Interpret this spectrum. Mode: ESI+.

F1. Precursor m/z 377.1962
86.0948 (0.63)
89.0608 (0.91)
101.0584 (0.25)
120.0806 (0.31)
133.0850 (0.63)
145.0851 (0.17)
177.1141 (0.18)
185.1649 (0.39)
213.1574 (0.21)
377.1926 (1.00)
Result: Low-mass fragments fit 120.0806 C8H10N+. Commonly read as 120.0806 (phenylalanine immonium), though other structures fit. tR 2.6 min.

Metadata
Sample origin: Homo sapiens
Acquired on: maXis
Study design: Fecal samples from a twin cohort were analysed by untargeted LC-MS to find non-invasive biomarkers of disease severity in non-alcoholic fatty liver disease. Healthy participants are compared with people with liver cirrhosis.
Sample: method: reverse phase C18, ESI positive, maXis II; material: feces; clinical group: liver cirrhosis; extract: methanol-water (1:1)
Dataset: twin study
Keywords: fecal, NAFLD, twins
